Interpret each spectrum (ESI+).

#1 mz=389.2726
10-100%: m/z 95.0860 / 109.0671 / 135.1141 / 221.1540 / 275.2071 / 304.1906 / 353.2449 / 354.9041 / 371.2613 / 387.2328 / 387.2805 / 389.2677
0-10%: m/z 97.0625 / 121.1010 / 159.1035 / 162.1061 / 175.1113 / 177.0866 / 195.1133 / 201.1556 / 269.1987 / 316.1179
Precursor loses H2O to 371.2613. Fragments with one fitting formula: 121.1010 C9H13+. It comes off at 4.9 min.

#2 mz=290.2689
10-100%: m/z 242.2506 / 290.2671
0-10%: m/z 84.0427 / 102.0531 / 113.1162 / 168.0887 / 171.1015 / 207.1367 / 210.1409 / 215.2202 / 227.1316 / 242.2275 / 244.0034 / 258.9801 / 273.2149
Composition C16H36NO3+; not identified further. This scan alone may not settle the call. It comes off at 4.9 min.

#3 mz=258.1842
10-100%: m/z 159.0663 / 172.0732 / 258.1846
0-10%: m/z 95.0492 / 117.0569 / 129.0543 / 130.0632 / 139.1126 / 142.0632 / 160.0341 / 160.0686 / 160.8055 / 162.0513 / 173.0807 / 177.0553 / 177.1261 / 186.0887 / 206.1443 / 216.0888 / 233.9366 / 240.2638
Composition C17H24NO+; not identified further. This scan alone may not settle the call. It comes off at 4.9 min.

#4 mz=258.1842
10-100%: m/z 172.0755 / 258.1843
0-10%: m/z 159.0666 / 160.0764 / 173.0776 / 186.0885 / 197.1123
[M+H]+ of C17H23NO; best candidate, uncertain: 2-n-octyl-4-hydroxyquinoline, CCCCCCCCc1cc(=O)c2ccccc2[nH]1. Likely class: Quinolines and derivatives. It comes off at 4.9 min.
Structure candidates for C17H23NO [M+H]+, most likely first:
2-n-octyl-4-hydroxyquinoline, CCCCCCCCc1cc(=O)c2ccccc2[nH]1 (0.62)
2-(6-methylheptyl)-1H-quinolin-4-one, CC(C)CCCCCc1cc(=O)c2ccccc2[nH]1 (0.05)
2-(4-methylheptyl)-1H-quinolin-4-one, CCCC(C)CCCc1cc(=O)c2ccccc2[nH]1 (0.04)
none of these (0.29)
Annotated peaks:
159.0666 C10H9NO+•
172.0755 C11H10NO+ (loss of C6H14)
258.1843 C17H24NO+ (precursor)

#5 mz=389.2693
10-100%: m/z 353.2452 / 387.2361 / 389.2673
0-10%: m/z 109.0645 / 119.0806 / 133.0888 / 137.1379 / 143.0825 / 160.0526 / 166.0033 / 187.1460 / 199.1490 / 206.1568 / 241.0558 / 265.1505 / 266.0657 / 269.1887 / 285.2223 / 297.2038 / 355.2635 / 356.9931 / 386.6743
Composition C24H37O4+; not identified further. This scan alone may not settle the call. Much of the strong signal is not assigned to this ion. It comes off at 4.9 min.

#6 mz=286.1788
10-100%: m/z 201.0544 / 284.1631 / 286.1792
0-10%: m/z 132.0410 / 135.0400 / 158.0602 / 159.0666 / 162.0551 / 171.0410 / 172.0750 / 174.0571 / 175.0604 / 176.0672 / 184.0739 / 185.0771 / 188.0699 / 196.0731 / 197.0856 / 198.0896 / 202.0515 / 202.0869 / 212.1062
No confident match or formula. It comes off at 4.9 min.

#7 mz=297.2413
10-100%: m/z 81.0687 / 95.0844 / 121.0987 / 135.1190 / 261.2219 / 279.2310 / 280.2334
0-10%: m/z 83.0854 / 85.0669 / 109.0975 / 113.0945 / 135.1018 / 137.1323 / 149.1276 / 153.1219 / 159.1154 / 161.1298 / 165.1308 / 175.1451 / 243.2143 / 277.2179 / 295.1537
Composition C18H33O3+; not identified further. This scan alone may not settle the call. It comes off at 4.8 min.
Annotated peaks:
81.0687 C6H9+
83.0854 C6H11+
95.0844 C7H11+
113.0945 C7H13O+
137.1323 C10H17+
159.1154 C12H15+
279.2310 C18H31O2+ (loss of H2O)

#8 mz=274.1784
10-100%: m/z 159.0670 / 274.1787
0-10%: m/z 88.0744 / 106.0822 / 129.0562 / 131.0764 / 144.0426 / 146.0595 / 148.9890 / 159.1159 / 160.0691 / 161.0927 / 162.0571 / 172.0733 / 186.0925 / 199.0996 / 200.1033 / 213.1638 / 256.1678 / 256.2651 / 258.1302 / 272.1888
Ion C17H24NO2+, likely [M+H]+ of C17H23NO2; structure open. Likely class: Quinolines and derivatives. It comes off at 4.9 min.
Structure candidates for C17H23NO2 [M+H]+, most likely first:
2-(8-hydroxyoctyl)-1H-quinolin-4-one, O=c1cc(CCCCCCCCO)[nH]c2ccccc12 (0.22)
2-heptyl-1-methoxy-4(1H)-quinolinone, CCCCCCCc1cc(=O)c2ccccc2n1OC (0.09)
CC(O)CCCCCCc1cc(=O)c2ccccc2[nH]1 (in silico) (0.03)
none of these (0.66)
Annotated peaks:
88.0744 C4H10NO+
144.0426 C9H6NO+
146.0595 C9H8NO+
159.0670 C10H9NO+•
159.1159 C12H15+
256.1678 C17H22NO+ (loss of H2O)
274.1787 C17H24NO2+ (precursor)

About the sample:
Sample origin: Homo sapiens
MS platform: maXis
Study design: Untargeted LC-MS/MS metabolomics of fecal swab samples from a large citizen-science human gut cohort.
Material: feces
Clinical group: healthy
Extract: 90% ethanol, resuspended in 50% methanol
Title: AmericanGut3K dataset
Repository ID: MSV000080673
